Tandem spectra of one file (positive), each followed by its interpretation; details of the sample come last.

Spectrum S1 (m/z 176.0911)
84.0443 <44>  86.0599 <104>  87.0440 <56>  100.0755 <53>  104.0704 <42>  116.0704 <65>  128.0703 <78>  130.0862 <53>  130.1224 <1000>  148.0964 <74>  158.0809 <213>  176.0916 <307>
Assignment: Best ion formula, uncertain: C7H14NO4+. Much of the strong signal is not assigned to this ion. Eluted at 0.4 min.

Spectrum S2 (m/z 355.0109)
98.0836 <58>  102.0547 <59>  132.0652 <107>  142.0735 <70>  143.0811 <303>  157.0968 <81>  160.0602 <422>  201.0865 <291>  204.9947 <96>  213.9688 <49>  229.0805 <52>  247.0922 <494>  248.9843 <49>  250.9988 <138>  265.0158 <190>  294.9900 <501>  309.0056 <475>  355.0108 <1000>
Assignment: Neutral losses: CH2O2 to 309.0056, C2H4O2 to 294.9900. By mass alone: 143.0811 C6H11N2O2+, 132.0652 C5H10NO3+, 102.0547 C4H8NO2+. Formula: undetermined. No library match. Eluted at 0.4 min.

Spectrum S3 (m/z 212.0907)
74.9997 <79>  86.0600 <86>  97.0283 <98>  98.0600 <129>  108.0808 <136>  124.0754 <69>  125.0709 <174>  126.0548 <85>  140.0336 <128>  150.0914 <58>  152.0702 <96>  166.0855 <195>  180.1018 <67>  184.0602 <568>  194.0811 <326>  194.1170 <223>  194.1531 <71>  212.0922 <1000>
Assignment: Best ion formula, uncertain: C10H14NO4+. Eluted at 0.5 min.
Assigned peaks: m/z 212.0922 precursor | m/z 194.0811 C10H12NO3+ (H2O lost) | m/z 184.0602 C8H10NO4+ (C2H4 lost) | m/z 166.0855 C9H12NO2+ (CH2O2 lost) | m/z 152.0702 C8H10NO2+ (C2H4O2 lost) | m/z 150.0914 C9H12NO+ (CH2O3 lost) | m/z 140.0336 C6H6NO3+ (C4H8O lost) | m/z 126.0548 C6H8NO2+ (C4H6O2 lost) | m/z 124.0754 C7H10NO+ (C3H4O3 lost) | m/z 108.0808 C7H10N+ | m/z 98.0600 C5H8NO+ | m/z 97.0283 C5H5O2+ | m/z 86.0600 C4H8NO+

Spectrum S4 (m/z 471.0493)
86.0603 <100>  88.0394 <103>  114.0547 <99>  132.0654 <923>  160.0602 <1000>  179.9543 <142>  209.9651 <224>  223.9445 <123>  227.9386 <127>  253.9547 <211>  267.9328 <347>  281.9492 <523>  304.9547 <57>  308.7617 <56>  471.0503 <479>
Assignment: By mass alone: 132.0654 C5H10NO3+, 114.0547 C5H8NO2+, 88.0394 C3H6NO2+, 86.0603 C4H8NO+. Ranked ion formulas (unconfirmed): C16H20N2NaO9S2+, score 0.44. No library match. Eluted at 0.5 min.

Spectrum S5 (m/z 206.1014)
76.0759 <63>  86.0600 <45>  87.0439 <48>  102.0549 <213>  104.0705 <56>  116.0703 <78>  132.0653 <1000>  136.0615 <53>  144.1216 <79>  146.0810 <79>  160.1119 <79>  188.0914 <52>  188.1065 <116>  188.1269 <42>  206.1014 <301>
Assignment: Likely formula C8H15NO5 ([M+H]+, ion C8H16NO5+). Likely class: Carboxylic acids and derivatives. Eluted at 0.5 min.
Assigned peaks: m/z 206.1014 precursor | m/z 188.0914 C8H14NO4+ (H2O lost) | m/z 146.0810 C6H12NO3+ (C2H4O2 lost) | m/z 132.0653 C5H10NO3+ (C3H6O2 lost) | m/z 116.0703 C5H10NO2+ (C3H6O3 lost) | m/z 104.0705 C4H10NO2+ | m/z 102.0549 C4H8NO2+ | m/z 87.0439 C4H7O2+ | m/z 86.0600 C4H8NO+ | m/z 76.0759 C3H10NO+

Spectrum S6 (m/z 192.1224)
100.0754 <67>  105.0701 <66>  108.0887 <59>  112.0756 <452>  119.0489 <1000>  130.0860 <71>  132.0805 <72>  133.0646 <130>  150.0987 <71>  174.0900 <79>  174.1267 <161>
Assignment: Best ion formula, uncertain: C8H18NO4+. Eluted at 0.8 min.

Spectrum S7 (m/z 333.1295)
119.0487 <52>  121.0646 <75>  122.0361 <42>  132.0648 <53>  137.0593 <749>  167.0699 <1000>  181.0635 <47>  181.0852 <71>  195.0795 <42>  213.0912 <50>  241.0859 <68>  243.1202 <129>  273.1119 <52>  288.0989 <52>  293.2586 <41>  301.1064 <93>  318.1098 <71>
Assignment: Best ion formula, uncertain: C16H22NaO6+. The call may need more than this one scan. Eluted at 2.1 min.
Assigned peaks: m/z 273.1119 C16H17O4+ (H5NaO2 lost) | m/z 241.0859 C15H13O3+ (CH9NaO3 lost) | m/z 213.0912 C14H13O2+ | m/z 195.0795 C14H11O+ | m/z 181.0852 C10H13O3+ | m/z 167.0699 C9H11O3+ | m/z 137.0593 C8H9O2+ | m/z 121.0646 C8H9O+ | m/z 119.0487 C8H7O+

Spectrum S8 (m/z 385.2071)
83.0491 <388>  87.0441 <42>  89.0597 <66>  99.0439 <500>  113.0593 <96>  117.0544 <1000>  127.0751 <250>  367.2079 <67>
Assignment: Best ion formula, uncertain: C16H33O10+. Eluted at 2.3 min.
Assigned peaks: m/z 127.0751 C7H11O2+ | m/z 117.0544 C5H9O3+ | m/z 113.0593 C6H9O2+ | m/z 99.0439 C5H7O2+ | m/z 89.0597 C4H9O2+ | m/z 87.0441 C4H7O2+ | m/z 83.0491 C5H7O+

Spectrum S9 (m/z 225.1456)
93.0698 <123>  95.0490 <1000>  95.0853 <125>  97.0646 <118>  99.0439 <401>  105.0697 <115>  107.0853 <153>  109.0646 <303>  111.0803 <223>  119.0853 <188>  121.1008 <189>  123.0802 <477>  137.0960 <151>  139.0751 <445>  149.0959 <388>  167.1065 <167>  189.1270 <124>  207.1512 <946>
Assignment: By mass alone: 149.0959 C10H13O+. Formula: undetermined. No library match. Eluted at 2.4 min.

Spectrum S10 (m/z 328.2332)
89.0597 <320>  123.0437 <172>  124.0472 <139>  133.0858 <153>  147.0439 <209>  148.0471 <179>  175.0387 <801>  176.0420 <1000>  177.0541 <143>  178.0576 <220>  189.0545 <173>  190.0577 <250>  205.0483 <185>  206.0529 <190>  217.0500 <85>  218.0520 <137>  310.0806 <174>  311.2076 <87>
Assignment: Likely formula C14H30O7 ([M+NH4]+, ion C14H34NO7+). Eluted at 2.6 min.

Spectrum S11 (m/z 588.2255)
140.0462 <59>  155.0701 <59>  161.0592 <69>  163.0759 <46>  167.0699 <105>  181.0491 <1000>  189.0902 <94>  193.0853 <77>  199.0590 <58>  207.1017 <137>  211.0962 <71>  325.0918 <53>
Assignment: Best ion formula, uncertain: C26H38NO14+. This scan alone may not settle the call. Eluted at 2.7 min.
Assigned peaks: m/z 325.0918 C15H17O8+ | m/z 211.0962 C11H15O4+ | m/z 207.1017 C12H15O3+ | m/z 199.0590 C9H11O5+ | m/z 193.0853 C11H13O3+ | m/z 189.0902 C12H13O2+ | m/z 181.0491 C9H9O4+ | m/z 167.0699 C9H11O3+ | m/z 163.0759 C10H11O2+ | m/z 161.0592 C10H9O2+ | m/z 155.0701 C8H11O3+

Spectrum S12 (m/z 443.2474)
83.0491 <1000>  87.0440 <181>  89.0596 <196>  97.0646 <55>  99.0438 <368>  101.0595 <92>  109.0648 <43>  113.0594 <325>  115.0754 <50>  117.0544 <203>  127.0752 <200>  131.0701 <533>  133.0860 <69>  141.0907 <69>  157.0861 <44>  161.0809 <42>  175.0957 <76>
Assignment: Best ion formula, uncertain: C19H39O11+. Eluted at 2.7 min.
Assigned peaks: m/z 175.0957 C8H15O4+ | m/z 161.0809 C7H13O4+ | m/z 157.0861 C8H13O3+ | m/z 141.0907 C8H13O2+ | m/z 133.0860 C6H13O3+ | m/z 131.0701 C6H11O3+ | m/z 127.0752 C7H11O2+ | m/z 117.0544 C5H9O3+ | m/z 115.0754 C6H11O2+ | m/z 113.0594 C6H9O2+ | m/z 109.0648 C7H9O+ | m/z 101.0595 C5H9O2+ | m/z 99.0438 C5H7O2+ | m/z 97.0646 C6H9O+ | m/z 89.0596 C4H9O2+ | m/z 87.0440 C4H7O2+ | m/z 83.0491 C5H7O+
Chance of each structure for C19H38O11 [M+H]+: 0.11 O=C(O)CCOCCOCCOCCOCCOCCOCCOCCOCCO | 0.89 something else

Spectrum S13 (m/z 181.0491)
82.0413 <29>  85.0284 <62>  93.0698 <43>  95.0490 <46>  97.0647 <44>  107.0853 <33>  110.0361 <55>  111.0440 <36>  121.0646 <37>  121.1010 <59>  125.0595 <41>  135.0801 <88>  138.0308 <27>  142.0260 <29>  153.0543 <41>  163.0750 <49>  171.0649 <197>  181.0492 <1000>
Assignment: Composition C9H9O4+; not identified further. Eluted at 2.8 min.
Assigned peaks: m/z 181.0492 precursor | m/z 153.0543 C8H9O3+ (CO lost) | m/z 142.0260 C6H6O4+• | m/z 138.0308 C7H6O3+• | m/z 125.0595 C7H9O2+ (C2O2 lost) | m/z 111.0440 C6H7O2+ (C3H2O2 lost) | m/z 110.0361 C6H6O2+• | m/z 97.0647 C6H9O+ (C3O3 lost) | m/z 95.0490 C6H7O+ (C3H2O3 lost) | m/z 93.0698 C7H9+ (C2O4 lost) | m/z 85.0284 C4H5O2+ (C5H4O2 lost)

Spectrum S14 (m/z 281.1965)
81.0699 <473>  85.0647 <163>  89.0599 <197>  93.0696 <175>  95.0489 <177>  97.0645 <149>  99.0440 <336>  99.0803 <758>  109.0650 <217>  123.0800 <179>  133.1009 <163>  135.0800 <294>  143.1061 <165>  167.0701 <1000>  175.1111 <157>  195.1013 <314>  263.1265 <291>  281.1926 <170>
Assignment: Best ion formula, uncertain: C13H29O6+. This scan alone may not settle the call. Eluted at 2.8 min.
Assigned peaks: m/z 281.1926 precursor | m/z 143.1061 C8H15O2+ | m/z 135.0800 C9H11O+ | m/z 133.1009 C10H13+ | m/z 123.0800 C8H11O+ | m/z 109.0650 C7H9O+ | m/z 99.0803 C6H11O+ | m/z 99.0440 C5H7O2+ | m/z 97.0645 C6H9O+ | m/z 95.0489 C6H7O+ | m/z 93.0696 C7H9+ | m/z 89.0599 C4H9O2+ | m/z 85.0647 C5H9O+ | m/z 81.0699 C6H9+

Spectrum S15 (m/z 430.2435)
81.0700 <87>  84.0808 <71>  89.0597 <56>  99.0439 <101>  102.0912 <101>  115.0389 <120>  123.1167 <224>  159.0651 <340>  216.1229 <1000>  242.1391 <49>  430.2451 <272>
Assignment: Likely COC(=O)CCC(=O)OCCN1C(C)(C)CC(OC(=O)CCC(=O)OC)CC1(C)C (C21H35NO8, [M+H]+). Likely class: Carboxylic acids and derivatives. Eluted at 3.0 min.
Assigned peaks: m/z 430.2451 precursor | m/z 242.1391 C12H20NO4+ | m/z 216.1229 C10H18NO4+ | m/z 159.0651 C7H11O4+ | m/z 123.1167 C9H15+ | m/z 115.0389 C5H7O3+ | m/z 102.0912 C5H12NO+ | m/z 99.0439 C5H7O2+ | m/z 89.0597 C4H9O2+ | m/z 84.0808 C5H10N+ tetrahydropyridinium (piperidine type) | m/z 81.0700 C6H9+
Chance of each structure for C21H35NO8 [M+H]+: 0.78 COC(=O)CCC(=O)OCCN1C(C)(C)CC(OC(=O)CCC(=O)OC)CC1(C)C | 0.22 something else

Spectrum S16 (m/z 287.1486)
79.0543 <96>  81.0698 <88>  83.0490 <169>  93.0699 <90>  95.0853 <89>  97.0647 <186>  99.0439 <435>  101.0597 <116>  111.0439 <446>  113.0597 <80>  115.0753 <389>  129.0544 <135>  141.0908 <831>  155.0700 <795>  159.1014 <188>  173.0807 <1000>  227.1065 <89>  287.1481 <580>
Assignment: Best ion formula, uncertain: C14H23O6+. Eluted at 3.4 min.
Assigned peaks: m/z 287.1481 precursor | m/z 173.0807 C8H13O4+ | m/z 159.1014 C8H15O3+ | m/z 155.0700 C8H11O3+ | m/z 141.0908 C8H13O2+ | m/z 129.0544 C6H9O3+ | m/z 115.0753 C6H11O2+ | m/z 113.0597 C6H9O2+ | m/z 111.0439 C6H7O2+ | m/z 101.0597 C5H9O2+ | m/z 99.0439 C5H7O2+ | m/z 97.0647 C6H9O+ | m/z 95.0853 C7H11+ | m/z 93.0699 C7H9+ | m/z 83.0490 C5H7O+ | m/z 81.0698 C6H9+ | m/z 79.0543 C6H7+

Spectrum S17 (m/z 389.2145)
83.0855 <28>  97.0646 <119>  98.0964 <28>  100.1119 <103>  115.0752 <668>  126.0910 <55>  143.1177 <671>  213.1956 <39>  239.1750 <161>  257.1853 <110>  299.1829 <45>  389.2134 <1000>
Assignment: Likely formula C15H28N6O6 ([M+H]+, ion C15H29N6O6+). This scan alone may not settle the call. Eluted at 3.4 min.
Assigned peaks: m/z 389.2134 precursor | m/z 299.1829 C12H23N6O3+ (C3H6O3 lost) | m/z 257.1853 C13H25N2O3+ | m/z 239.1750 C13H23N2O2+ | m/z 213.1956 C12H25N2O+ | m/z 143.1177 C7H15N2O+ | m/z 126.0910 C7H12NO+ | m/z 115.0752 C6H11O2+ | m/z 100.1119 C6H14N+ | m/z 98.0964 C6H12N+ | m/z 97.0646 C6H9O+ | m/z 83.0855 C6H11+

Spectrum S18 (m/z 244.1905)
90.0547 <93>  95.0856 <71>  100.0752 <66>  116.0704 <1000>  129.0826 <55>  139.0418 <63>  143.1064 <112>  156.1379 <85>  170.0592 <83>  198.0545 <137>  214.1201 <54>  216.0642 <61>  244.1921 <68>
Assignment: Likely formula C13H25NO3 ([M+H]+, ion C13H26NO3+). Eluted at 3.4 min.
Assigned peaks: m/z 244.1921 precursor | m/z 156.1379 C9H18NO+ (C4H8O2 lost) | m/z 143.1064 C8H15O2+ | m/z 116.0704 C5H10NO2+ | m/z 100.0752 C5H10NO+ | m/z 95.0856 C7H11+ | m/z 90.0547 C3H8NO2+
Chance of each structure for C13H25NO3 [M+H]+: 0.06 Val-C8:0, CCCCCCCC(=O)NC(C(=O)O)C(C)C | 0.04 Ala-C10:0, CCCCCCCCCC(=O)NC(C)C(=O)O | 0.90 something else

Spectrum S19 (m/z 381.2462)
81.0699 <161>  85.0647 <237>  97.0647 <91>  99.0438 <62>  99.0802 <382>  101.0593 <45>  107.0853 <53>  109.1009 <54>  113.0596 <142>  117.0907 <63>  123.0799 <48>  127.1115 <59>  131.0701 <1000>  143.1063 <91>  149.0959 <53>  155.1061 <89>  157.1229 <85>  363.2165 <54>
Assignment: By mass alone: 149.0959 C10H13O+, 143.1063 C8H15O2+, 131.0701 C6H11O3+, 127.1115 C8H15O+, 117.0907 C6H13O2+, 113.0596 C6H9O2+, 109.1009 C8H13+, 107.0853 C8H11+, 99.0802 C6H11O+, 99.0438 C5H7O2+, 97.0647 C6H9O+, 85.0647 C5H9O+, 81.0699 C6H9+. Ranked ion formulas (unconfirmed): C18H37O8+, score 0.31. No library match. Eluted at 3.6 min.

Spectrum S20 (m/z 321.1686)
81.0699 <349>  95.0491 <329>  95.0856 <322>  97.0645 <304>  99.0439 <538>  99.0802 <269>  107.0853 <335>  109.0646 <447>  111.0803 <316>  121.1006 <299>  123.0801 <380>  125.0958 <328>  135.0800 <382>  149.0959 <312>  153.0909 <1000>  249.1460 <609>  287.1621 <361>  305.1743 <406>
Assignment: Best ion formula, uncertain: C18H25O5+. This ion alone may not settle the call. Eluted at 3.6 min.
Assigned peaks: m/z 153.0909 C9H13O2+ | m/z 149.0959 C10H13O+ | m/z 135.0800 C9H11O+ | m/z 125.0958 C8H13O+ | m/z 123.0801 C8H11O+ | m/z 121.1006 C9H13+ | m/z 111.0803 C7H11O+ | m/z 109.0646 C7H9O+ | m/z 107.0853 C8H11+ | m/z 99.0802 C6H11O+ | m/z 99.0439 C5H7O2+ | m/z 97.0645 C6H9O+ | m/z 95.0856 C7H11+ | m/z 95.0491 C6H7O+ | m/z 81.0699 C6H9+

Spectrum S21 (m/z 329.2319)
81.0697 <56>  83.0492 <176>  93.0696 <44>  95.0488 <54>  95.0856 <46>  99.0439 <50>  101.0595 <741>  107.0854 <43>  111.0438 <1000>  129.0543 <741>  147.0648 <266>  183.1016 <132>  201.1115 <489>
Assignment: Likely formula C18H32O5 ([M+H]+, ion C18H33O5+). Eluted at 3.7 min.
Assigned peaks: m/z 201.1115 C10H17O4+ | m/z 183.1016 C10H15O3+ | m/z 147.0648 C6H11O4+ | m/z 129.0543 C6H9O3+ | m/z 111.0438 C6H7O2+ | m/z 107.0854 C8H11+ | m/z 101.0595 C5H9O2+ | m/z 99.0439 C5H7O2+ | m/z 95.0856 C7H11+ | m/z 95.0488 C6H7O+ | m/z 93.0696 C7H9+ | m/z 83.0492 C5H7O+ | m/z 81.0697 C6H9+

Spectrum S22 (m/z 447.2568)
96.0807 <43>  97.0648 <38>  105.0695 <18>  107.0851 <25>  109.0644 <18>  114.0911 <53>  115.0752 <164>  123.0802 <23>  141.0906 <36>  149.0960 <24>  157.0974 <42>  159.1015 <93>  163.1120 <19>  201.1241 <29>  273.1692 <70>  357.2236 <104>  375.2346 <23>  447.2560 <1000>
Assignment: Likely formula C20H40O9 ([M+Na]+, ion C20H40NaO9+). This scan alone may not settle the call. Eluted at 3.8 min.
Assigned peaks: m/z 447.2560 precursor | m/z 375.2346 C17H36NaO7+ (C3H4O2 lost) | m/z 357.2236 C17H34NaO6+ (C3H6O3 lost) | m/z 273.1692 C14H25O5+ | m/z 163.1120 C11H15O+ | m/z 159.1015 C8H15O3+ | m/z 149.0960 C10H13O+ | m/z 141.0906 C8H13O2+ | m/z 123.0802 C8H11O+ | m/z 115.0752 C6H11O2+ | m/z 109.0644 C7H9O+ | m/z 107.0851 C8H11+ | m/z 105.0695 C8H9+ | m/z 97.0648 C6H9O+
Chance of each structure for C20H40O9 [M+Na]+: 0.26 CCC(C)COCCOCCOCCOCCOCCOCCOCCC(=O)O | 0.10 CCCCCCOCCOCCOCCOCCOCCOCCOCC(=O)O | 0.04 CCCCCOCCOCCOCCOCCOCCOCCOCCC(=O)O | 0.60 something else

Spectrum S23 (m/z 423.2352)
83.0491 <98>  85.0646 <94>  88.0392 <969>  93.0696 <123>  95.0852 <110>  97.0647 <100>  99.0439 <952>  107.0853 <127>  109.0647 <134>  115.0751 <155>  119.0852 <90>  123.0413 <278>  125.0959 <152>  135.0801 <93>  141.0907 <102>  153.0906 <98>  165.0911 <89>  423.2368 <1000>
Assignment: Best ion formula, uncertain: C21H36NaO7+. The call may need more than this one scan. Eluted at 3.9 min.
Assigned peaks: m/z 423.2368 precursor | m/z 165.0911 C10H13O2+ | m/z 153.0906 C9H13O2+ | m/z 141.0907 C8H13O2+ | m/z 135.0801 C9H11O+ | m/z 125.0959 C8H13O+ | m/z 123.0413 C5H8NaO2+ | m/z 119.0852 C9H11+ | m/z 115.0751 C6H11O2+ | m/z 109.0647 C7H9O+ | m/z 107.0853 C8H11+ | m/z 99.0439 C5H7O2+ | m/z 97.0647 C6H9O+ | m/z 95.0852 C7H11+ | m/z 93.0696 C7H9+ | m/z 85.0646 C5H9O+ | m/z 83.0491 C5H7O+

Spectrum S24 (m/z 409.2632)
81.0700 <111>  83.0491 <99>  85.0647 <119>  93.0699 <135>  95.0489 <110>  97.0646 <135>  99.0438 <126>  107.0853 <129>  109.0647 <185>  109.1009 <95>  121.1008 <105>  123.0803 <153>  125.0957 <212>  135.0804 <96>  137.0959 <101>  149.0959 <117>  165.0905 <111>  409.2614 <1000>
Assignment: By mass alone: 149.0959 C10H13O+, 137.0959 C9H13O+, 135.0804 C9H11O+, 125.0957 C8H13O+, 123.0803 C8H11O+, 121.1008 C9H13+, 109.1009 C8H13+, 109.0647 C7H9O+, 107.0853 C8H11+, 99.0438 C5H7O2+, 97.0646 C6H9O+, 95.0489 C6H7O+, 93.0699 C7H9+, 85.0647 C5H9O+, 83.0491 C5H7O+, 81.0700 C6H9+. Ranked ion formulas (unconfirmed): C20H41O6S+, score 0.46; C21H37N4O2S+, score 0.22. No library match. Eluted at 3.9 min.

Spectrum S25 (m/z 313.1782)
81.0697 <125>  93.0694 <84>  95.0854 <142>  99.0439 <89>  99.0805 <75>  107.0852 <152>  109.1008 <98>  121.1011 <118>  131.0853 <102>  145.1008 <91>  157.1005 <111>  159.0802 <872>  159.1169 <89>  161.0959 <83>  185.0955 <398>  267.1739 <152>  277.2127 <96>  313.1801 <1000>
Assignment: Likely formula C20H24O3 ([M+H]+, ion C20H25O3+). Eluted at 4.4 min.
Assigned peaks: m/z 313.1801 precursor | m/z 267.1739 C19H23O+ (CH2O2 lost) | m/z 185.0955 C13H13O+ | m/z 161.0959 C11H13O+ | m/z 159.1169 C12H15+ | m/z 159.0802 C11H11O+ | m/z 157.1005 C12H13+ | m/z 145.1008 C11H13+ | m/z 131.0853 C10H11+ | m/z 121.1011 C9H13+ | m/z 109.1008 C8H13+ | m/z 107.0852 C8H11+ | m/z 99.0805 C6H11O+ | m/z 99.0439 C5H7O2+ | m/z 95.0854 C7H11+ | m/z 93.0694 C7H9+ | m/z 81.0697 C6H9+
Chance of each structure: 0.11 Cc1c2c(cc3occc13)C1(C)CCCC(C)(C(=O)O)C1CC2 as [M+H]+ | 0.03 C=C(CO)c1ccc2c(c1)C(O)CC1C(C)(C(=O)O)CCCC21C as [M+H-H2O]+ | 0.86 something else

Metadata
Study organism: Homo sapiens
Mass spectrometer: Q Exactive
Material: surface swab
Extract: ethanol
Setting: house
Project: Homechem LCMS data
